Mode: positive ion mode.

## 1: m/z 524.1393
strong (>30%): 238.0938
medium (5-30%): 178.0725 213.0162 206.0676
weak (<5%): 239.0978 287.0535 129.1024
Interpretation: No annotation. Eluted at 38 s.

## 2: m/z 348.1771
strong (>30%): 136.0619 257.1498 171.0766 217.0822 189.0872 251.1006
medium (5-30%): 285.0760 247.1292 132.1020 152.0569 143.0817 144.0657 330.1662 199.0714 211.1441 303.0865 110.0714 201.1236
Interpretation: Neutral losses: H2O to 330.1662. C14H26N3O7+; most likely C14H25N3O7 as [M+H]+. No structure assigned. (p = 0.97). Eluted at 60 s.

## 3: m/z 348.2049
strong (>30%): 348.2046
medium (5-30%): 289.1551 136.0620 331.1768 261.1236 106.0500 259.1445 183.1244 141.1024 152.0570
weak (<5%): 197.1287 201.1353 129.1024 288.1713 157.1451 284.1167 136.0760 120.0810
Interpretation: By mass alone: 157.1451 C7H17N4+, 141.1024 C7H13N2O+, 136.0760 C8H10NO+, 136.0620 C5H6N5+, 129.1024 C6H13N2O+, 120.0810 C8H10N+, 106.0500 C3H8NO3+. Possible markers: 136.0620 (protonated adenine). Eluted at 89 s.

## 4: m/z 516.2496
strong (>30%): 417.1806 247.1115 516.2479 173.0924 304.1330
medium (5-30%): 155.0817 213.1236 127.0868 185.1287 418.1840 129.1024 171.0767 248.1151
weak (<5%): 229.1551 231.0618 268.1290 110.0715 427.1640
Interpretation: C22H38N5O7S+; most likely C22H37N5O7S as [M+H]+. No structure assigned. (p = 0.82). Eluted at 104 s.

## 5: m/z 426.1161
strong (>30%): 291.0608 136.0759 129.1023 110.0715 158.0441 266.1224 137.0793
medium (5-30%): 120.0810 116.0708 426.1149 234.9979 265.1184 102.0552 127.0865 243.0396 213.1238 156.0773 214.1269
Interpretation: Ion formula probably C14H22N5NaO7P+. This ion alone may not settle the call. (p = 0.72). Eluted at 112 s.

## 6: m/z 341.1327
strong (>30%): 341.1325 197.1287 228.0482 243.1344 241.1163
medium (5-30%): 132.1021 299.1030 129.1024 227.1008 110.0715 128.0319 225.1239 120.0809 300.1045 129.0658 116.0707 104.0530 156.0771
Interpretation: By mass alone: 156.0771 C6H10N3O2+, 132.1021 C6H14NO2+, 129.1024 C6H13N2O+, 129.0658 C5H9N2O2+, 120.0809 C8H10N+, 116.0707 C5H10NO2+, 110.0715 C5H8N3+. Possible markers: 110.0715 (histidine immonium). Eluted at 118 s.

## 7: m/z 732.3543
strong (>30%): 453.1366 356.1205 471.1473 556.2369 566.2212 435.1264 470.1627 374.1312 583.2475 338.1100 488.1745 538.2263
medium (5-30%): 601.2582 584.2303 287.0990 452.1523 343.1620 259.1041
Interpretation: Ion formula probably C32H51N7NaO11+. This ion alone may not settle the call. (p = 0.69). Eluted at 154 s.

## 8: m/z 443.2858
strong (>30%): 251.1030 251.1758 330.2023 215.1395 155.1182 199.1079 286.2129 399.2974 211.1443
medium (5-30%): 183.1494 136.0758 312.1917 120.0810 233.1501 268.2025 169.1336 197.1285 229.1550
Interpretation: Neutral losses: CO2 to 399.2974. C21H39N4O6+; most likely C21H38N4O6 as [M+H]+. No structure assigned. Likely class: Polypeptides. (p = 0.96). Eluted at 165 s.

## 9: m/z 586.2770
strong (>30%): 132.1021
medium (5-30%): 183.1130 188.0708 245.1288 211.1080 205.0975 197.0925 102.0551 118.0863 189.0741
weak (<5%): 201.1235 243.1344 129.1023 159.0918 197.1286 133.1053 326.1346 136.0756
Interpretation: By mass alone: 132.1021 C6H14NO2+, 118.0863 C5H12NO2+, 102.0551 C4H8NO2+. Eluted at 169 s.

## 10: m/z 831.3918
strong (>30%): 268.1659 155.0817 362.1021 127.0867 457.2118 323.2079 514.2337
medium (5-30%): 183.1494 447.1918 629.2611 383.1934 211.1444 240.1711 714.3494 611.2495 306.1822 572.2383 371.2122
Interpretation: Ion formula probably C35H59N8O13S+. (p = 0.53). Eluted at 189 s.

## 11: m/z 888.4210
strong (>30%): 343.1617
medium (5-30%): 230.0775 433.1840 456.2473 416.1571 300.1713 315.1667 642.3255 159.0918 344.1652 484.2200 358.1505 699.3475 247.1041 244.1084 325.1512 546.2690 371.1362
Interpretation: By mass alone: 159.0918 C10H11N2+. Eluted at 195 s.

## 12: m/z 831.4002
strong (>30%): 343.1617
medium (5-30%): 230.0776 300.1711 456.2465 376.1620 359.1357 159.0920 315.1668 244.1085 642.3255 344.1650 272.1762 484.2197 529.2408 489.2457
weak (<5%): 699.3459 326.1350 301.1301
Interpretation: Ion formula probably C40H56N8NaO10+. This ion alone may not settle the call. (p = 0.54). Eluted at 198 s.

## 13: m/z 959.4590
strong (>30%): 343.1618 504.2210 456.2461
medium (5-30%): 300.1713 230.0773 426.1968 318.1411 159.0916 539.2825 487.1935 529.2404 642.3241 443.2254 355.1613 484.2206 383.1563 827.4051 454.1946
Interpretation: Ion formula probably C46H67N6O16+. This ion alone may not settle the call. (p = 0.65). Eluted at 199 s.

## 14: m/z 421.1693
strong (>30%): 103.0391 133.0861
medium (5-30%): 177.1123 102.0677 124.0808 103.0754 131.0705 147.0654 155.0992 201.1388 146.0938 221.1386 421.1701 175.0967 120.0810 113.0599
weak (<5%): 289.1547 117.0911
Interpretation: C17H26N4NaO7+; most likely C17H26N4O7 as [M+Na]+. No structure assigned. This ion alone may not settle the call. (p = 0.80). Eluted at 209 s.

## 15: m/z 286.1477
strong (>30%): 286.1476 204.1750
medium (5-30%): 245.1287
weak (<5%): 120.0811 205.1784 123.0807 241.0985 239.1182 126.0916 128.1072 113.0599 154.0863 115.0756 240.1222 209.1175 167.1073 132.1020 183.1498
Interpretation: By mass alone: 128.1072 C7H14NO+, 126.0916 C7H12NO+, 123.0807 C8H11O+, 120.0811 C8H10N+, 113.0599 C6H9O2+. Ranked ion formulas (unconfirmed): C14H24NO3S+, score 0.14. Eluted at 223 s.

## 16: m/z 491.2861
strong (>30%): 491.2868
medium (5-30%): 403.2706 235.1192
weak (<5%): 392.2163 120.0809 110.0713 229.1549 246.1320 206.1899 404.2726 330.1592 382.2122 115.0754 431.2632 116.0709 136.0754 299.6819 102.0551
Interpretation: By mass alone: 120.0809 C8H10N+, 116.0709 C5H10NO2+, 115.0754 C6H11O2+, 110.0713 C5H8N3+, 102.0551 C4H8NO2+. Possible markers: 120.0809 (phenylalanine immonium). Eluted at 231 s.

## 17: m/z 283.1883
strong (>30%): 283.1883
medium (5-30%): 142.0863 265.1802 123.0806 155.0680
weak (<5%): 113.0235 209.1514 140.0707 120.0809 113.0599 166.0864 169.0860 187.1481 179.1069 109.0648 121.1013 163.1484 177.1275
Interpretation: By mass alone: 120.0809 C8H10N+. Possible markers: 120.0809 (phenylalanine immonium). Eluted at 289 s.

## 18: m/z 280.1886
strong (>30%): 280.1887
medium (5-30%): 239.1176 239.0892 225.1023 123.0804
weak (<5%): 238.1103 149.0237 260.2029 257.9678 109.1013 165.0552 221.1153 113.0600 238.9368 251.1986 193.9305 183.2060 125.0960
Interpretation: Neutral losses: C3H9N to 221.1153. The ion is C14H27NNaO3+. This ion alone may not settle the call. Eluted at 356 s.

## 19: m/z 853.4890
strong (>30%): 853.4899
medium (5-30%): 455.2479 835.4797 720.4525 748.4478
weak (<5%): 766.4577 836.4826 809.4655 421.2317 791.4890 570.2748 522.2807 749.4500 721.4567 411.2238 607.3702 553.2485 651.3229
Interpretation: Neutral losses: H2O to 835.4797. Eluted at 396 s.

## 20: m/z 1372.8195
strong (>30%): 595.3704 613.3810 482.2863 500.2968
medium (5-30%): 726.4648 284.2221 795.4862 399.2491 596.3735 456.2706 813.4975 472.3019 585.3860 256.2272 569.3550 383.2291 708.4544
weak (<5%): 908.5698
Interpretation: Ion formula probably C64H114N11O21+. Much of the strong signal is not assigned to this ion. Eluted at 434 s.

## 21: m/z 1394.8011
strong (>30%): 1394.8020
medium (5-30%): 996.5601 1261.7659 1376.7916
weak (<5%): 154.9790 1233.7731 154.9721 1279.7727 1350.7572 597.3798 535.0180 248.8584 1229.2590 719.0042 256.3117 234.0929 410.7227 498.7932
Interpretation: Neutral losses: H2O to 1376.7916. C64H113N11NaO21+; most likely C64H113N11O21 as [M+Na]+. No structure assigned. This ion alone may not settle the call. (p = 0.73). Eluted at 435 s.

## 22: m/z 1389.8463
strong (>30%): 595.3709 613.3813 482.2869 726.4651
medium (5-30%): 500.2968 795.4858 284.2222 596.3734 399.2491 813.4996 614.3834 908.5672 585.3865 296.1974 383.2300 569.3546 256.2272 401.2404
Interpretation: Ion formula probably C64H117N12O21+. This ion alone may not settle the call. Much of the strong signal is not assigned to this ion. Eluted at 435 s.

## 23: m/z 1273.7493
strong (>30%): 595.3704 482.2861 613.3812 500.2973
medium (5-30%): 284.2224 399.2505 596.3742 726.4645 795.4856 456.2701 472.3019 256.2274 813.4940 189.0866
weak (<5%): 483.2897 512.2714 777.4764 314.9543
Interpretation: Ion formula probably C62H113O26+. This ion alone may not settle the call. Much of the strong signal is not assigned to this ion. Eluted at 439 s.

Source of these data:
Sample origin: Pseudomonas sp. OV657
MS platform: Q Exactive
Preparation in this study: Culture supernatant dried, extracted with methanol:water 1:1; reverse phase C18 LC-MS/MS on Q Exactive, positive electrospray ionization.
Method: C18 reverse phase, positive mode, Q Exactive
Strain: Pseudomonas sp. OV657
Material: culture supernatant
Extract: methanol-water (1:1)
Medium: R2A
Title: Populus trees 153 microbial isolates
Keywords: Populus tree, Plant-microbiome
